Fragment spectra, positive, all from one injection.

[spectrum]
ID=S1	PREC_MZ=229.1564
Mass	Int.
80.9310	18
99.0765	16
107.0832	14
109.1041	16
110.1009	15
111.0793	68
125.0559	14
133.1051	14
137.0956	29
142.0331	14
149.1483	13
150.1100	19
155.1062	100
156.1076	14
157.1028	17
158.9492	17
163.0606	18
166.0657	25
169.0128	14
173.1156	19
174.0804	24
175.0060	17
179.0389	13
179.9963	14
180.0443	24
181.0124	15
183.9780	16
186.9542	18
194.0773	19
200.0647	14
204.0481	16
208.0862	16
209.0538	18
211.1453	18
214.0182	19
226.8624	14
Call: Best ion formula, uncertain: C14H22NaO+. Another ion of the same compound would help confirm this. Observed at 327 s.

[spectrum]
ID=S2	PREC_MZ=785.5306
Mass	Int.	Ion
138.0250	11
145.0475	11	C6H9O4+
161.1296	18
227.0729	12	C14H11O3+
227.1808	21	C17H23+
231.1761	13	C16H23O+
257.1860	16
259.1079	11	C12H20O4P+
259.2105	15
263.1286	11	C15H19O4+
266.1164	12
268.1528	11
307.1853	20
333.2427	100	C21H33O3+
334.2431	21
372.1989	12
373.1733	12
387.1915	12
412.2131	13
419.2029	12
457.2057	14
509.2755	16
525.3620	20
565.3802	28	C29H58O8P+
585.7478	11
587.4205	14
605.4203	39
606.4238	26
623.4217	18
624.4421	25
710.4363	12
767.4781	38
781.4214	12
782.9093	14
783.4543	29
785.5248	23	precursor
Call: Best ion formula, uncertain: C43H78O10P+. Observed at 502 s.

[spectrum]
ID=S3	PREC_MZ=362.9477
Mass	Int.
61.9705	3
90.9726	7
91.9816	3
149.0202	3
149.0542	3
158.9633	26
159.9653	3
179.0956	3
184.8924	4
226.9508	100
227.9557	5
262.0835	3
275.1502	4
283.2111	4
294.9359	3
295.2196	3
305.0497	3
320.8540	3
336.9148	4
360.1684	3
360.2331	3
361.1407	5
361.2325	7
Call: Reads as inorganic or metal-containing ion. Observed at 629 s.

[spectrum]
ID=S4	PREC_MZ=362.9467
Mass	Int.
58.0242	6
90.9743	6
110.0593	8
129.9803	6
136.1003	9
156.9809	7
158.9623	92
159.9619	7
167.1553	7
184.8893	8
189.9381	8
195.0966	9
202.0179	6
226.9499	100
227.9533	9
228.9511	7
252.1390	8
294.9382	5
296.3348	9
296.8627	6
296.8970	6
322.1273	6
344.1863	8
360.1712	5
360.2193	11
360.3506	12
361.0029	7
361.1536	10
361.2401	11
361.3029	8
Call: Reads as inorganic or metal-containing ion. This scan alone may not settle the call. Observed at 661 s.

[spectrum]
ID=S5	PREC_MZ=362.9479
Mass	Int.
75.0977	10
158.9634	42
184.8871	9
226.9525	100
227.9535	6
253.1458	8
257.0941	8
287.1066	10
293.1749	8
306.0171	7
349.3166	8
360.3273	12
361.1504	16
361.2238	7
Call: Reads as inorganic or metal-containing ion. Observed at 663 s.

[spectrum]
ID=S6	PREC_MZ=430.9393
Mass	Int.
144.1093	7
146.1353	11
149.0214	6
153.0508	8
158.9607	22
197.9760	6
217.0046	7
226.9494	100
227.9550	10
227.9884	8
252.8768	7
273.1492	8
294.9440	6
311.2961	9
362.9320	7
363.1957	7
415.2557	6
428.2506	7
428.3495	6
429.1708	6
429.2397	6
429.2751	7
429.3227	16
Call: Reads as inorganic or metal-containing ion. This scan alone may not settle the call. Observed at 676 s.

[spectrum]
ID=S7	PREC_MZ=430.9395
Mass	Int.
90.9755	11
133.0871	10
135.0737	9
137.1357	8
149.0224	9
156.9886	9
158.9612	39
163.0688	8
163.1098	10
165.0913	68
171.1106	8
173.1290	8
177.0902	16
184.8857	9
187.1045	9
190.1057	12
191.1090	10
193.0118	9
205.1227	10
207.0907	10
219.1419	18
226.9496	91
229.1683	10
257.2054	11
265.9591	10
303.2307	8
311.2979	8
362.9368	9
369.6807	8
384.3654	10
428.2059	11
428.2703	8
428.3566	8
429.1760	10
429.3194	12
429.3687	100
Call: Reads as inorganic or metal-containing ion. This scan alone may not settle the call. Observed at 691 s.

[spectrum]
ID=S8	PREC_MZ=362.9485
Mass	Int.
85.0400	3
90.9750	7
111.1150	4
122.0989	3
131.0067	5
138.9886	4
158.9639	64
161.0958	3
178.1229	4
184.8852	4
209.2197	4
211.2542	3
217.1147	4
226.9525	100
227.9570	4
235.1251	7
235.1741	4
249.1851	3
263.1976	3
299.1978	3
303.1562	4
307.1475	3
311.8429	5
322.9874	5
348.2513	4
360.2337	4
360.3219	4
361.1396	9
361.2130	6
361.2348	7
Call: Reads as inorganic or metal-containing ion. Observed at 693 s.

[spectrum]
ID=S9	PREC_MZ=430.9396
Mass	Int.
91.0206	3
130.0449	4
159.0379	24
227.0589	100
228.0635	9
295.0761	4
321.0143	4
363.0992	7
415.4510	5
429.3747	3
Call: Reads as inorganic or metal-containing ion. This scan alone may not settle the call. Observed at 741 s.

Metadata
Organism or sample type: Cyanobacteria
MS platform: maXis
Preparation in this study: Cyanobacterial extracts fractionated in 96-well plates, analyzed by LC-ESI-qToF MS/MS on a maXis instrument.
Method: LC-ESI-qToF MS/MS, maXis
Title: Cyanobacteria
